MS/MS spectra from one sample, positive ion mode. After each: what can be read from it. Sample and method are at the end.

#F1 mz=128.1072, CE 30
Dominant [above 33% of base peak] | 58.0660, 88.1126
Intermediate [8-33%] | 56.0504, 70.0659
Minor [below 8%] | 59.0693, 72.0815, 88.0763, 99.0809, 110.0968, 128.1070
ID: Peaks explained: 70.0659 C4H8N+, 58.0660 C3H8N+, 56.0504 C3H6N+. C7H14NO+; most likely C7H13NO as [M+H]+. No structure assigned. The spectrum may be mixed. It comes off at 12.7 min.

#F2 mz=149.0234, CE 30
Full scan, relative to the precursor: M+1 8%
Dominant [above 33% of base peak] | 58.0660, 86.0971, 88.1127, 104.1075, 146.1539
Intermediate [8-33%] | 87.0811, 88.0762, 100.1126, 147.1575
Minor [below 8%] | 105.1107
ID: No annotation. It comes off at 12.7 min.

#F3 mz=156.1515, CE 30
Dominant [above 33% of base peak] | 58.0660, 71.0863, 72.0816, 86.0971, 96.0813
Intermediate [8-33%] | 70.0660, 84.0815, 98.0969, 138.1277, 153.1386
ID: Fragments with one fitting formula: 98.0969 C6H12N+, 96.0813 C6H10N+, 86.0971 C5H12N+, 84.0815 C5H10N+, 72.0816 C4H10N+, 71.0863 C5H11+, 70.0660 C4H8N+. Commonly read as 86.0971 (leucine or isoleucine immonium), 70.0660 (proline immonium), though other structures fit. The spectrum may be mixed. It comes off at 12.7 min.

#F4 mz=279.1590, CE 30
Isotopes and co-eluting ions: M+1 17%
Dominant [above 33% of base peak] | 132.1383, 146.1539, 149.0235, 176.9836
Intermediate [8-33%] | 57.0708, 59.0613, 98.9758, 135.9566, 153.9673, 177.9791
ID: Ion formula C16H23O4+; adduct and structure open. Much of the strong signal is not assigned to this ion. It comes off at 12.7 min.

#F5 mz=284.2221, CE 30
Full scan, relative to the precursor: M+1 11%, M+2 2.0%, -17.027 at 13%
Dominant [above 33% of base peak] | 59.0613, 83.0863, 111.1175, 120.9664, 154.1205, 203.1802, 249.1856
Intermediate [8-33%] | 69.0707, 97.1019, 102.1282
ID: Tentative composition C16H30NO3+. It comes off at 12.8 min.
Structure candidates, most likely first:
- COC(=O)C1=CCC(C(C)(O)CCC=C(C)C)CC1 as [M+NH4]+ 0.13
- CCOC(=O)CNC(=O)C1(C(C)C)CCCCCC1C as [M+H]+ 0.03
- not listed 0.84

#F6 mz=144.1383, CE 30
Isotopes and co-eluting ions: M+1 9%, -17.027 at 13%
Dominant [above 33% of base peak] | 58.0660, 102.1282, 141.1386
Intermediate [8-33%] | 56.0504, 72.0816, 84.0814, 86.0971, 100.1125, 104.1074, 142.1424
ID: Fragments: 102.1282 C6H16N+, 72.0816 C4H10N+, 58.0660 C3H8N+. C8H18NO+; most likely C8H17NO as [M+H]+. No structure assigned. It comes off at 12.7 min.

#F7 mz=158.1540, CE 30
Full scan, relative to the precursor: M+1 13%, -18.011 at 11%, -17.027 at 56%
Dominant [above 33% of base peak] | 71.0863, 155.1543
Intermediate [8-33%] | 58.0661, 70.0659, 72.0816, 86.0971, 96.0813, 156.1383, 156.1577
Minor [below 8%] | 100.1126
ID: C9H20NO+; most likely C9H19NO as [M+H]+. No structure assigned. It comes off at 12.8 min.

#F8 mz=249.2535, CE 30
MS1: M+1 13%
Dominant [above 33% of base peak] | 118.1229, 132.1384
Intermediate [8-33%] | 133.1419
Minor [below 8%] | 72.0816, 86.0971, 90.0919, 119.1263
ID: Fragments with one fitting formula: 132.1384 C7H18NO+, 118.1229 C6H16NO+. It comes off at 12.7 min.

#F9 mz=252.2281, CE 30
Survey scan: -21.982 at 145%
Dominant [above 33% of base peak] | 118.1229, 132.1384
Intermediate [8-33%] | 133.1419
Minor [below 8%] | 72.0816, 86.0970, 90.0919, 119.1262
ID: Fragments with one fitting formula: 132.1384 C7H18NO+, 118.1229 C6H16NO+. It comes off at 12.7 min.

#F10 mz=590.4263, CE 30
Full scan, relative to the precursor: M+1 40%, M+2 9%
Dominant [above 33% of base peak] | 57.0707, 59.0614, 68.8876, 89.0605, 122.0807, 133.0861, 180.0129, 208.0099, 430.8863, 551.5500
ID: Tentative composition C31H60NO9+. It comes off at 12.7 min.

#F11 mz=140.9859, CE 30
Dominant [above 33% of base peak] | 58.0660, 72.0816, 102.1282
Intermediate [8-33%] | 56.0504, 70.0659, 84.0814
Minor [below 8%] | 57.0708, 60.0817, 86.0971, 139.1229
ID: Unassigned. The spectrum may be mixed. It comes off at 12.6 min.

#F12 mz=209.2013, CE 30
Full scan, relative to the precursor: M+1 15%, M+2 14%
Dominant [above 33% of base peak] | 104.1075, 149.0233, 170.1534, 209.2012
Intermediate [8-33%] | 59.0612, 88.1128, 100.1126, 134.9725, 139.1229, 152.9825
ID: Tentative composition C13H25N2+. The call may need more than this one scan. Much of the strong signal is not assigned to this ion. It comes off at 12.8 min.

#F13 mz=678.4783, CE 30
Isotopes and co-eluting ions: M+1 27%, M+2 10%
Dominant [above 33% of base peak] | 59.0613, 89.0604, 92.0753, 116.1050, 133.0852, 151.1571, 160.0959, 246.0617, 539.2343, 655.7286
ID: Tentative composition C35H68NO11+. Much of the strong signal is not assigned to this ion. It comes off at 12.6 min.

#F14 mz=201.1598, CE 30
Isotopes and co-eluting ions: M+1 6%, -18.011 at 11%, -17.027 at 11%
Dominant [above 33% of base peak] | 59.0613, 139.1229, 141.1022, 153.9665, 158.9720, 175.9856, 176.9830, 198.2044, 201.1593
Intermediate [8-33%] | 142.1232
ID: Fragments with one fitting formula: 142.1232 C8H16NO+. It comes off at 12.7 min.

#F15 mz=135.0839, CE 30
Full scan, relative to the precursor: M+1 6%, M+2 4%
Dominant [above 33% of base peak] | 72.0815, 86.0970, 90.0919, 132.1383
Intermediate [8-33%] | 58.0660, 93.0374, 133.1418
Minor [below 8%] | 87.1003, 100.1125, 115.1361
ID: Fragments with one fitting formula: 72.0815 C4H10N+. It comes off at 12.7 min.

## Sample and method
Source: Homo sapiens
Instrument: Thermo Q Exactive Orbitrap
Study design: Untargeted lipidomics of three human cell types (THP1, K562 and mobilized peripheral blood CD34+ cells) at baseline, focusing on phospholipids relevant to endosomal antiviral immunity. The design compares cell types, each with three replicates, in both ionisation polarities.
Strain: THP1
Material: cultured cells
Genotype: IFITM3 overexpression
Sample: group: THP1 Oe-IFITM3; chromatography: Reversed phase; ACQUITY UPLC HSS T3 (150 x 2.1mm,1.8um)
Study: IFN-inducible phospholipid levels govern endosomal antiviral immunity
